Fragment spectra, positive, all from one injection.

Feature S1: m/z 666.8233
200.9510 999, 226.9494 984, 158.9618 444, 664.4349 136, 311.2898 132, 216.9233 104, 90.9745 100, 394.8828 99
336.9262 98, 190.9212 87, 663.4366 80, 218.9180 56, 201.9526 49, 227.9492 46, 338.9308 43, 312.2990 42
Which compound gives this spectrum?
Likely inorganic or metal-containing ion. Retention time: 616 s.

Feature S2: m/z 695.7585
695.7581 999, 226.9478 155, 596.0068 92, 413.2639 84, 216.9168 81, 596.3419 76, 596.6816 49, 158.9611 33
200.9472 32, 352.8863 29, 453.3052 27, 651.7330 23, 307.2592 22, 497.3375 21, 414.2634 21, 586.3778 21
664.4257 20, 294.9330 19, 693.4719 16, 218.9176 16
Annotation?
Likely inorganic or metal-containing ion. Retention time: 544 s.

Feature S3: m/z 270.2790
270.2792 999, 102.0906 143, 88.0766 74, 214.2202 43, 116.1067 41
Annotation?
Ion C17H36NO+, likely [M+H]+ of C17H35NO; structure open. Retention time: 484 s.
Candidates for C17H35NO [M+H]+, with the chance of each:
Capsi-amide, CC(=O)NCCCCCCCCCCCCC(C)C 0.28
N-dodecylpentanamide, CCCCCCCCCCCCNC(=O)CCCC 0.14
N-Methyl hexadecanamide, CCCCCCCCCCCCCCCC(=O)NC 0.05
something else 0.53
Peak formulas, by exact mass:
88.0766: C4H10NO+
102.0906: C5H12NO+
116.1067: C6H14NO+
270.2792: C17H36NO+ (precursor)

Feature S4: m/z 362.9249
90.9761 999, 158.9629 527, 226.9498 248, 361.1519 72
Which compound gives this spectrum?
Likely inorganic or metal-containing ion. Retention time: 578 s.

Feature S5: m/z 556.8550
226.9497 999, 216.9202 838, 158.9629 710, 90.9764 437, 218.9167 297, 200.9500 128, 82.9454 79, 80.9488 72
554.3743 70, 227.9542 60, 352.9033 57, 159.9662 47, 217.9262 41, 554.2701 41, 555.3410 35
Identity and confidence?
Likely inorganic or metal-containing ion. Retention time: 643 s.

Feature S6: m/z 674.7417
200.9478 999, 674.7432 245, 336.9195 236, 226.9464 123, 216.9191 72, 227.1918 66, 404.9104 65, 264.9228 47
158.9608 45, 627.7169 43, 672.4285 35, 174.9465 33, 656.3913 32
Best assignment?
Likely inorganic or metal-containing ion. Retention time: 558 s.

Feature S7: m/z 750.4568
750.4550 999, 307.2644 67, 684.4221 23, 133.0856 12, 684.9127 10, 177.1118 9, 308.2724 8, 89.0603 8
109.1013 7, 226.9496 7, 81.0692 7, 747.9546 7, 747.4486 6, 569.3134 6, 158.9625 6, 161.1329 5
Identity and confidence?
Fragments with one fitting formula: 161.1329 C12H17+, 109.1013 C8H13+, 89.0603 C4H9O2+. Retention time: 451 s.

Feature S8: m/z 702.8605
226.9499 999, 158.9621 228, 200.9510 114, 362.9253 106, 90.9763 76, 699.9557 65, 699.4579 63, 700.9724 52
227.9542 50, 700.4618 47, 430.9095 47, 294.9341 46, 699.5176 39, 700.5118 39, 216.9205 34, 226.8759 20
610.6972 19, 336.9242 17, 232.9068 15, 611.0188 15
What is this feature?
Reads as salt cluster ion (C7H14O21P2Na9+). Retention time: 609 s.

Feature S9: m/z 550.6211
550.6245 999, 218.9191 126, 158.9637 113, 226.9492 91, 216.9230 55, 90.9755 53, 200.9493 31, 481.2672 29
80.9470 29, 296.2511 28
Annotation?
Likely inorganic or metal-containing ion. Retention time: 622 s.

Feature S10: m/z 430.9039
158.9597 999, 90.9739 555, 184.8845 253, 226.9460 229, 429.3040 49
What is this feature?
Likely inorganic or metal-containing ion. Retention time: 557 s.

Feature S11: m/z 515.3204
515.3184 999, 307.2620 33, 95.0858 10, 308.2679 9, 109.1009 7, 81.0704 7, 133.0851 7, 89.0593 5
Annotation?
Fragments with one fitting formula: 109.1009 C8H13+, 95.0858 C7H11+, 89.0593 C4H9O2+, 81.0704 C6H9+. Retention time: 471 s.

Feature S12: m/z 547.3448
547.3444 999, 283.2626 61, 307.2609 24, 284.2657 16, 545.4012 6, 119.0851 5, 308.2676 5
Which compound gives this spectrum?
Fragments with one fitting formula: 119.0851 C9H11+. Ranked ion formulas (unconfirmed): C26H52NaO10+ (73% of fragment height). Retention time: 483 s.

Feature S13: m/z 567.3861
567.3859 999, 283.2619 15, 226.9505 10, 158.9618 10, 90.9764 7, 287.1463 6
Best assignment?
Ion formula probably C30H56NaO8+. Retention time: 484 s.

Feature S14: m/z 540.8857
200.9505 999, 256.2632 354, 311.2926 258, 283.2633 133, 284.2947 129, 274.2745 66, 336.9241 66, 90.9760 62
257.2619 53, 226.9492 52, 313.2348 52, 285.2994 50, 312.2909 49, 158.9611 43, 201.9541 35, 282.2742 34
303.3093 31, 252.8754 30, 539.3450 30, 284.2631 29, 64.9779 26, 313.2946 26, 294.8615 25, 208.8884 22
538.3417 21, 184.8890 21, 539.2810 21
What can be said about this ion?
Likely inorganic or metal-containing ion. Retention time: 599 s.

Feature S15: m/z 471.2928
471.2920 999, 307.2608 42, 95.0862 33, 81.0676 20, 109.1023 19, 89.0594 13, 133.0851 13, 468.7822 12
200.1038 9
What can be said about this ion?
Fragments with one fitting formula: 95.0862 C7H11+, 89.0594 C4H9O2+. Ranked ion formulas (unconfirmed): C23H44NaO8+ (67% of fragment height). Retention time: 474 s.

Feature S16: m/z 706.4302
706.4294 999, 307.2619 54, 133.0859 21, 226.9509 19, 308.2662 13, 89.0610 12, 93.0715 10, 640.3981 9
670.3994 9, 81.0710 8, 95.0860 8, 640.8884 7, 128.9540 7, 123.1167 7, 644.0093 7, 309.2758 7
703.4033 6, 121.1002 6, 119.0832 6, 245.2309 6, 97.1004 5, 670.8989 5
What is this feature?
Fragments with one fitting formula: 133.0859 C6H13O3+, 123.1167 C9H15+, 95.0860 C7H11+. Retention time: 452 s.

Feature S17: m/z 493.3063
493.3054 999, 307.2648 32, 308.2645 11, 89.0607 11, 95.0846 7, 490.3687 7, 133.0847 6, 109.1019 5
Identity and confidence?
Ion formula probably C30H41N2O4+. This scan alone may not settle the call. Retention time: 472 s.

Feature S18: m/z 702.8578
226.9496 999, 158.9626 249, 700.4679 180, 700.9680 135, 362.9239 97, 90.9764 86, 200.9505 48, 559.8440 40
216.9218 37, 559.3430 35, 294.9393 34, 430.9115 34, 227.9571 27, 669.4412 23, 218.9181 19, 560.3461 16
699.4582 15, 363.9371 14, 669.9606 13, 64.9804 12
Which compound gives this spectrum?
Reads as salt cluster ion (C7H14O21P2Na9+). Retention time: 653 s.

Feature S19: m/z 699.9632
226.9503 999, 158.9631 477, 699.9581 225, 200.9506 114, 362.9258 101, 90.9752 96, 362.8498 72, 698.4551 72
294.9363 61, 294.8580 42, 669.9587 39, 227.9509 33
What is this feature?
Likely inorganic or metal-containing ion. Retention time: 583 s.

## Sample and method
Source given for the study: Marine Sediment
MS platform: impact
Sample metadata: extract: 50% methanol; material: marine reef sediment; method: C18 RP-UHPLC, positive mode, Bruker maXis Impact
Study: SEED Sediment Samples Dec 2018
Tags: Marine Sediment, Reef, Soil
Accession: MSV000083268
